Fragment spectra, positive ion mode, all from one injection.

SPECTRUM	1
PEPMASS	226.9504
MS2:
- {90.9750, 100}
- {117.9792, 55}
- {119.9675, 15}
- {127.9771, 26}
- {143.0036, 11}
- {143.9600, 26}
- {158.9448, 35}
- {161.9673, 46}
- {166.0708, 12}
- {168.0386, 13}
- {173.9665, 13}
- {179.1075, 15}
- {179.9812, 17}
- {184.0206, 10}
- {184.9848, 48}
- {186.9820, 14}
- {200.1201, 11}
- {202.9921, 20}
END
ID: Likely inorganic or metal-containing ion. This scan alone may not settle the call. RT 13.6 min.

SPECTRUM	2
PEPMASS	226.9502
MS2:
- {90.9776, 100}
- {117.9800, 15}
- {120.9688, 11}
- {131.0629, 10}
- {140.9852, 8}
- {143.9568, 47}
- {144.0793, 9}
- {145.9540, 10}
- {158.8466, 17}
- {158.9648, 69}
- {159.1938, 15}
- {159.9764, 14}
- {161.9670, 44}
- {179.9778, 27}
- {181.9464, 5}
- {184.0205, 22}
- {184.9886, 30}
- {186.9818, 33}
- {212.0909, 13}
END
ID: Likely inorganic or metal-containing ion. RT 13.6 min.

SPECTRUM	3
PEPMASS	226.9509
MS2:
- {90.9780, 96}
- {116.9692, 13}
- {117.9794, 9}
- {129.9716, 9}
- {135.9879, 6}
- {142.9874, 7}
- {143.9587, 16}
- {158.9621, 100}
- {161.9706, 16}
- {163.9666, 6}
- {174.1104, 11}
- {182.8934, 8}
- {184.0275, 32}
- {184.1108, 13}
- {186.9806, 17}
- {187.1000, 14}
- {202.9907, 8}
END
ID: Likely inorganic or metal-containing ion. This scan alone may not settle the call. RT 13.7 min.

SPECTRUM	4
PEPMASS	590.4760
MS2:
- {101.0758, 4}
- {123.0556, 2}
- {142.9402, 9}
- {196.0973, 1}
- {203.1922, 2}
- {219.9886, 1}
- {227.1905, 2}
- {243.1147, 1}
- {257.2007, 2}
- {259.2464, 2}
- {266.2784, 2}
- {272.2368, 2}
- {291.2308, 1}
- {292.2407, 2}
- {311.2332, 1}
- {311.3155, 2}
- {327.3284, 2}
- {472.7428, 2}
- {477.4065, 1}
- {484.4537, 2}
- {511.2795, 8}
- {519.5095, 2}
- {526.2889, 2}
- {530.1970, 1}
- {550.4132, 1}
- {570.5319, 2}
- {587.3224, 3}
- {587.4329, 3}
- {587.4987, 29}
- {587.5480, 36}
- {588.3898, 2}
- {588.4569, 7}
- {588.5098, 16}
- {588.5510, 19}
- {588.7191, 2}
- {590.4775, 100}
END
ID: Ion formula probably C36H64NO5+. This scan alone may not settle the call. Some main peaks are unassigned, so the spectrum may be mixed. RT 13.7 min.

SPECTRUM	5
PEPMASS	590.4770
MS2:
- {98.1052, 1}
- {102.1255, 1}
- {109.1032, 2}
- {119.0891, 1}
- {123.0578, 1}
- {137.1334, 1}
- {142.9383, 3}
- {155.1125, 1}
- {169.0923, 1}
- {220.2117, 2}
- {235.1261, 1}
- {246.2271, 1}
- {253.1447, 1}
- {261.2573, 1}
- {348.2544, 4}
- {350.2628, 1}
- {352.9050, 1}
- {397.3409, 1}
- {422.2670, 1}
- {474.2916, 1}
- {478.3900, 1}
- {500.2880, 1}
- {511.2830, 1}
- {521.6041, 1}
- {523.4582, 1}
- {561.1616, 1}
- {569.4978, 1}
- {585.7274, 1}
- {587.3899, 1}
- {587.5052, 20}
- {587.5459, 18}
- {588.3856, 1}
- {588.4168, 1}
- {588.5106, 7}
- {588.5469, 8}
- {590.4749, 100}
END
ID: Ion formula probably C36H64NO5+. This scan alone may not settle the call. RT 13.7 min.

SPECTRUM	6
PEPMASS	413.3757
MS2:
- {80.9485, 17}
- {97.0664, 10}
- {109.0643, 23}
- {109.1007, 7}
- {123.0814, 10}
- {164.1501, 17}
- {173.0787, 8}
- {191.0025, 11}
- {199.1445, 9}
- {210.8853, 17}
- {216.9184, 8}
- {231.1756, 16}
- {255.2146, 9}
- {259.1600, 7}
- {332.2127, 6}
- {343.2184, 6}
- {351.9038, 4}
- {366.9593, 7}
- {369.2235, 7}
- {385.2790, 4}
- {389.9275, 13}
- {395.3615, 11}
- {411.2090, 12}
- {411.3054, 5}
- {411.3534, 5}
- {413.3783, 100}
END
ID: Ion formula probably C29H49O+. RT 13.7 min.

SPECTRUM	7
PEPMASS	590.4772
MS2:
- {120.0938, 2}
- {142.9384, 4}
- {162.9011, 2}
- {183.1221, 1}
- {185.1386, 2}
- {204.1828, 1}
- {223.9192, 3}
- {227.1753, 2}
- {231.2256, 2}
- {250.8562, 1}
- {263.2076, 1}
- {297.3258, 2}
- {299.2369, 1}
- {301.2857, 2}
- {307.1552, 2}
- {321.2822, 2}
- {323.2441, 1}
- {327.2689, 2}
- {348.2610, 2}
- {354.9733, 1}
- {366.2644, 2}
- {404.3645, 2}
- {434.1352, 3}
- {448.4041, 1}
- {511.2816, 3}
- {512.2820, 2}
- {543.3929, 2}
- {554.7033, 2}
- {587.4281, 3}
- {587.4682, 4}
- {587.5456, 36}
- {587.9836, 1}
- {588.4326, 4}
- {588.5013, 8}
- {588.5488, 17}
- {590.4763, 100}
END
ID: Ion formula probably C36H64NO5+. This scan alone may not settle the call. RT 13.7 min.

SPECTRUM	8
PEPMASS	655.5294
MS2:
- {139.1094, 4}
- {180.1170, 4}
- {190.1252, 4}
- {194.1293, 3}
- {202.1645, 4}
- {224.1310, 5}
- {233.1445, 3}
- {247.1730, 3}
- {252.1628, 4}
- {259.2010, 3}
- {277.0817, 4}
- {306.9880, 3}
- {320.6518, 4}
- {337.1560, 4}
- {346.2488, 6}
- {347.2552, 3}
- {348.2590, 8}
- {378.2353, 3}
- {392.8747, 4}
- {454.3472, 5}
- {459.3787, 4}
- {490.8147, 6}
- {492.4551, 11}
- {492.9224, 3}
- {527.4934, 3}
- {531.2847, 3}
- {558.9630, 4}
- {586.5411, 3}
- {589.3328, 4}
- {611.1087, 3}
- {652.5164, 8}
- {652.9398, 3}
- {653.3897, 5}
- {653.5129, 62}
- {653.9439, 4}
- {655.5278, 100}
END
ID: Ion formula probably C42H71O5+. This scan alone may not settle the call. RT 13.8 min.

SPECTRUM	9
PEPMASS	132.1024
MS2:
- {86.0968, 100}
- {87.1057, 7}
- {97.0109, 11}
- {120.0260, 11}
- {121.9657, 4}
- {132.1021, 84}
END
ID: Ion C6H14NO2+, likely [M+H]+ of C6H13NO2; structure open. This scan alone may not settle the call. RT 13.8 min.
Annotated peaks: 86.0968: C5H12N+ (loss of CH2O2) | 132.1021: C6H14NO2+ precursor
Ranked candidates for C6H13NO2 [M+H]+: Leucine, CC(C)CC(N)C(=O)O 28% | Isoleucine, CCC(C)C(N)C(=O)O 3% | not listed 69%

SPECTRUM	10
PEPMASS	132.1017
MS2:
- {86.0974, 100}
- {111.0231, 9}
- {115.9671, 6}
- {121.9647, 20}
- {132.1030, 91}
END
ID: Composition C6H14NO2+; not identified further. This scan alone may not settle the call. RT 13.8 min.

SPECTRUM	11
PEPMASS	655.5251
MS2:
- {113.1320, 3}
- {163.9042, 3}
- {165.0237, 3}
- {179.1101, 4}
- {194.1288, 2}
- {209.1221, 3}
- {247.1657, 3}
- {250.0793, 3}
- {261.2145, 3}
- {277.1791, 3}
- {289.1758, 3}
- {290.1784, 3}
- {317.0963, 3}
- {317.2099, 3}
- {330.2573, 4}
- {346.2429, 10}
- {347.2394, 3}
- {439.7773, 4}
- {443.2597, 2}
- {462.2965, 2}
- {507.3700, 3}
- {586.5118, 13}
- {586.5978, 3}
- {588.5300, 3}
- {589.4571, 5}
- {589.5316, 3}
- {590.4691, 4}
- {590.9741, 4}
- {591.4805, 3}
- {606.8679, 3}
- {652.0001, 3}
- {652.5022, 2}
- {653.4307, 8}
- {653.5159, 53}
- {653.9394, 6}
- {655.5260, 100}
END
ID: Ion formula probably C42H71O5+. This scan alone may not settle the call. RT 13.9 min.

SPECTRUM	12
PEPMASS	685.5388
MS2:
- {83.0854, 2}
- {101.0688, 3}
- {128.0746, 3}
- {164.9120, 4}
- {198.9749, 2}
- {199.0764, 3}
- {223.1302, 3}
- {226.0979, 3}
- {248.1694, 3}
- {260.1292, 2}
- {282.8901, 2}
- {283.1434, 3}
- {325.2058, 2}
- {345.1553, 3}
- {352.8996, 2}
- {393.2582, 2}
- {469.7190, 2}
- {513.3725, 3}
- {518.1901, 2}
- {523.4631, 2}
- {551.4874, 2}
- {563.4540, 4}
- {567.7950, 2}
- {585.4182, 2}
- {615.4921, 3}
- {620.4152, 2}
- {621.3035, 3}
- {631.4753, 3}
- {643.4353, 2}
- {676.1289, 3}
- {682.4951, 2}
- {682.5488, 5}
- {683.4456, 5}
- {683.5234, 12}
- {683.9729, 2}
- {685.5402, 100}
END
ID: Low-mass fragments fit 83.0854 C6H11+. No confident formula. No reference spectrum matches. RT 13.9 min.

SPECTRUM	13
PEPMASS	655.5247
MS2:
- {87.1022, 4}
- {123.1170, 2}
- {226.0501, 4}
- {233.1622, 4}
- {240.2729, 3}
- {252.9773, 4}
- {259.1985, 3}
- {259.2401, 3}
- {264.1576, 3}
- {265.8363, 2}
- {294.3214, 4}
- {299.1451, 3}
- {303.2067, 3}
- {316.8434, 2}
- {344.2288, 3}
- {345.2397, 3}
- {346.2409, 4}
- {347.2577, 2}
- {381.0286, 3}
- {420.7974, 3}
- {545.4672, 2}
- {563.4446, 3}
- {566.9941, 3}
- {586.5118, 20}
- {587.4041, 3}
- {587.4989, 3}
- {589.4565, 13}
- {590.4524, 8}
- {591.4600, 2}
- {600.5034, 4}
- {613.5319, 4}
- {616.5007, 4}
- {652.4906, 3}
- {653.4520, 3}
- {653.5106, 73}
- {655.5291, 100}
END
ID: Ion formula probably C42H71O5+. This scan alone may not settle the call. RT 13.9 min.

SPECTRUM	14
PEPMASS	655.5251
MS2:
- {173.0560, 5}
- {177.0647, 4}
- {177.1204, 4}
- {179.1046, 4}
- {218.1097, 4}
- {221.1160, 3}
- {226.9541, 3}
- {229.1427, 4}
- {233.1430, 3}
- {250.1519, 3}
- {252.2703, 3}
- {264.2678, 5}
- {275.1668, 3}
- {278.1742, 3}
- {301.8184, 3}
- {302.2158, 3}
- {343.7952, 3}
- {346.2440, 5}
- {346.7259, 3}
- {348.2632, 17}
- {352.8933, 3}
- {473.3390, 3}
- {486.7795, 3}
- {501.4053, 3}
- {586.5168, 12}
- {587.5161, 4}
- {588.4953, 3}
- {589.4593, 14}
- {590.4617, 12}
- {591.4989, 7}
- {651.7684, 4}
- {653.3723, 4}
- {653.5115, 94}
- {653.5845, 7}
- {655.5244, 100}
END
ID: Ion formula probably C42H71O5+. This scan alone may not settle the call. RT 14.0 min.

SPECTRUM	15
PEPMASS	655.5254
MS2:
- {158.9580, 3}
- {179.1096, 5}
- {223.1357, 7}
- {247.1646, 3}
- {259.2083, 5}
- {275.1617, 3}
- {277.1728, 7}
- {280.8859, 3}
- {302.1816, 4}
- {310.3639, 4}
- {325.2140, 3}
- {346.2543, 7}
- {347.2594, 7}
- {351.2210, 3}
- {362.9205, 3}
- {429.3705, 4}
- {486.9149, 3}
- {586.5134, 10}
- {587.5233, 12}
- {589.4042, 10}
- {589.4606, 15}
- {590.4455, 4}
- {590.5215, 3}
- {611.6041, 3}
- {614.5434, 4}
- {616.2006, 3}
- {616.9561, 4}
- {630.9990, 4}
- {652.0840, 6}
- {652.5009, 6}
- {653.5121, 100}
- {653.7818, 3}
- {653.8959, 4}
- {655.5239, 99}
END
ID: Ion formula probably C42H71O5+. This scan alone may not settle the call. RT 14.0 min.

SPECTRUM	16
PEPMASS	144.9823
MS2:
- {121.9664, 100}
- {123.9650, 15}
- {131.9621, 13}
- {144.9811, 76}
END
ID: Likely inorganic or metal-containing ion. RT 14.0 min.

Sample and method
Organism: Mus musculus
Mass spectrometer: maXis
Preparation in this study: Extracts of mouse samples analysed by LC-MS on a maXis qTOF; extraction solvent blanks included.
Study design: Mouse liver samples from models of steatohepatitis progressing to hepatocellular carcinoma (MUP-uPA diet model and STAM model) with different immune-deficient genotypes. Metabolomics compares genotypes against wild type.
Genotype: Iga knockout
Model: STAM
Dataset: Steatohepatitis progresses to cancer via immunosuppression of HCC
Tags: HCC, NAFLD, NASH
